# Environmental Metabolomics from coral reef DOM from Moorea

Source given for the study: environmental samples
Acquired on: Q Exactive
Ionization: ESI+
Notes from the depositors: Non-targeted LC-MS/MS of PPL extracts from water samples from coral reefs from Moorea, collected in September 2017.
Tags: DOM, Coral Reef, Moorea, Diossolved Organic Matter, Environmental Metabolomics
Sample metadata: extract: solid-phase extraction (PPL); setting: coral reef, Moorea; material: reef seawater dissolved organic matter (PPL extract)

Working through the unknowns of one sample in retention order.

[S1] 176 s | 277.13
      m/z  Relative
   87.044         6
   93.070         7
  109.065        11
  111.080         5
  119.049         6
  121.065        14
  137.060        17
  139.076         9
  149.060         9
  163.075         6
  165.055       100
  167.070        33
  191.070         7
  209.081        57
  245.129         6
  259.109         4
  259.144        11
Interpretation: By mass alone: 139.076 C8H11O2+, 121.065 C8H9O+, 111.080 C7H11O+, 109.065 C7H9O+, 93.070 C7H9+, 87.044 C4H7O2+.

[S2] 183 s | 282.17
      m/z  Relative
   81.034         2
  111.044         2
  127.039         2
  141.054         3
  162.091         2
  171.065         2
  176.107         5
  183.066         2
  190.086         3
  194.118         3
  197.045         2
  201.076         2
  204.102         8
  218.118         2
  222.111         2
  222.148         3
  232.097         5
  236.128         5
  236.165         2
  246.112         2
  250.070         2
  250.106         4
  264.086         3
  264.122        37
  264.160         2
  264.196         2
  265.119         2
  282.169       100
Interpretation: By mass alone: 171.065 C8H11O4+, 141.054 C7H9O3+, 127.039 C6H7O3+, 111.044 C6H7O2+.

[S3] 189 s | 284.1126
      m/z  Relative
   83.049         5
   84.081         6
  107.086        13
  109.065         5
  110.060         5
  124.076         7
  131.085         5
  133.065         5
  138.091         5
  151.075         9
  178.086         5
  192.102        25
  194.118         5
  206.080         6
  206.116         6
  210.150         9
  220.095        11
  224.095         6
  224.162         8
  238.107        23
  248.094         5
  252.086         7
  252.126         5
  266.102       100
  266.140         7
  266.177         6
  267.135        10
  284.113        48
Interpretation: By mass alone: 151.075 C9H11O2+, 124.076 C7H10NO+, 107.086 C8H11+, 84.081 C5H10N+.

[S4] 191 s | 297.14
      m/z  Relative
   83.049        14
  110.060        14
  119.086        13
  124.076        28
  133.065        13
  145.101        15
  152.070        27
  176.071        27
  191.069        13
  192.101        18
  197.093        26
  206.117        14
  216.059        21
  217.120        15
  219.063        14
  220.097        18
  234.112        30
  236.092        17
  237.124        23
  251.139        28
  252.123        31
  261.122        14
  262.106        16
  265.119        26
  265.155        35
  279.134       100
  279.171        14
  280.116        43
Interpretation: By mass alone: 145.101 C11H13+, 119.086 C9H11+, 110.060 C6H8NO+, 83.049 C5H7O+.

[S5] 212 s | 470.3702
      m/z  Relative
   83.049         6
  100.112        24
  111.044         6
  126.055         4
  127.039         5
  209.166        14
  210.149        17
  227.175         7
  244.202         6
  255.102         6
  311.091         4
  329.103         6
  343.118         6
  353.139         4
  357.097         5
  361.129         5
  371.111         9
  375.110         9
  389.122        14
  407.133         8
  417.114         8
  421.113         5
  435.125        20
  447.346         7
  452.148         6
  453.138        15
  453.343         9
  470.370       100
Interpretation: By mass alone: 127.039 C6H7O3+, 126.055 C6H8NO2+, 111.044 C6H7O2+, 100.112 C6H14N+, 83.049 C5H7O+.

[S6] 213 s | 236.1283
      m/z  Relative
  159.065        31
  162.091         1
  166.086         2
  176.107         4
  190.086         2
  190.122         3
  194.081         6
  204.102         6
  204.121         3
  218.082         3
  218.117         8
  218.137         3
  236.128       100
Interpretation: By mass alone: 166.086 C9H12NO2+.

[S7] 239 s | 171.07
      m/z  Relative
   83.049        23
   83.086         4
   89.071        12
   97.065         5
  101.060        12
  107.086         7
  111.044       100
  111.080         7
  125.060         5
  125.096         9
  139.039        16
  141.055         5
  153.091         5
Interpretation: By mass alone: 125.096 C8H13O+, 111.080 C7H11O+, 107.086 C8H11+, 97.065 C6H9O+.

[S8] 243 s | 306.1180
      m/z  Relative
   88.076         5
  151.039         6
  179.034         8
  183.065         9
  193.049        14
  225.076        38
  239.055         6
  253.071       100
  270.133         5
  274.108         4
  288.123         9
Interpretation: By mass alone: 88.076 C4H10NO+.

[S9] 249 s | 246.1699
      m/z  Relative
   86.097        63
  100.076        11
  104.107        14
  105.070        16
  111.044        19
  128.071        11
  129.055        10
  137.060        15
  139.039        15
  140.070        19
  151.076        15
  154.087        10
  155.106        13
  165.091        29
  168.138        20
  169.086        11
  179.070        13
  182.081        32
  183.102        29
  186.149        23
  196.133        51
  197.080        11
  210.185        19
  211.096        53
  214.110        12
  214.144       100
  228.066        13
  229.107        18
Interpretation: By mass alone: 168.138 C10H18NO+, 155.106 C9H15O2+, 129.055 C6H9O3+, 128.071 C6H10NO2+, 104.107 C5H14NO+, 100.076 C5H10NO+, 86.097 C5H12N+.

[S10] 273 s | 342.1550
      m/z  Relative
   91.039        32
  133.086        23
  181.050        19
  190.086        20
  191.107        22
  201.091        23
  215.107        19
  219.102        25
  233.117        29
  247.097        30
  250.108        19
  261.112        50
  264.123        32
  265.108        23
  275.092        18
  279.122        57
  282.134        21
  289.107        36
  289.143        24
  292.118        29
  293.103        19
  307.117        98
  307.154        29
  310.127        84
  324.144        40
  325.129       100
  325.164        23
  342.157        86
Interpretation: By mass alone: 133.086 C6H13O3+, 91.039 C3H7O3+.

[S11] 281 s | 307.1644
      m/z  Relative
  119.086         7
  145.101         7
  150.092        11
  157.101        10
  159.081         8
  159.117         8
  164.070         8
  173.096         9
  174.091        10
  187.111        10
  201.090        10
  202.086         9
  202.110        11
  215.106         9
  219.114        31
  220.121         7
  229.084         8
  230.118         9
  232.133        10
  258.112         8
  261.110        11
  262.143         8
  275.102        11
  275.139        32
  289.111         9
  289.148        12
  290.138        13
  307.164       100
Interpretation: Likely calcium adduct ion: CaC10H27N4O4+.

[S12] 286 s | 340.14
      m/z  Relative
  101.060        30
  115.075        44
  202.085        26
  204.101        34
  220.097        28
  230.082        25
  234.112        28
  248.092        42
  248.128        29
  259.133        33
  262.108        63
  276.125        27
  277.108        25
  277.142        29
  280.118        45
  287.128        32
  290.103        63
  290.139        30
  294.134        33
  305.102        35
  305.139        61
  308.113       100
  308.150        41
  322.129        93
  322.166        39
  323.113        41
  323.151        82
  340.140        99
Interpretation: By mass alone: 115.075 C6H11O2+, 101.060 C5H9O2+.

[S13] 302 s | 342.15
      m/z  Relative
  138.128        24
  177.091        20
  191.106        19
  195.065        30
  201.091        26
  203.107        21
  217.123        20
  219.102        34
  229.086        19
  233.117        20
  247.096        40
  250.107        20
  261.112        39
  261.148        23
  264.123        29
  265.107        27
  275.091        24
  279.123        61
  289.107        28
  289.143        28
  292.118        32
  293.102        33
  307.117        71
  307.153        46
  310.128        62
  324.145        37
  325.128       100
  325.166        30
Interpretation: Likely calcium adduct ion: CaC16H29NO2Cl+.

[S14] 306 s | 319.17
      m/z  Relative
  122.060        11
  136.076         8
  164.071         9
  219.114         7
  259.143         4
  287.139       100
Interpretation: Unassigned.

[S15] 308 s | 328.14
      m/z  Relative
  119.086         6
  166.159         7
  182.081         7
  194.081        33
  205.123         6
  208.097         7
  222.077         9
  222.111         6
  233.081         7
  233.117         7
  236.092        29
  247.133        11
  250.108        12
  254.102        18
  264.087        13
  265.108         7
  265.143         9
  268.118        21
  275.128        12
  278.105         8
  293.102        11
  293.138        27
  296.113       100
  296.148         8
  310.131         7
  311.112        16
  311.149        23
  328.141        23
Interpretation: By mass alone: 166.159 C11H20N+, 119.086 C9H11+.
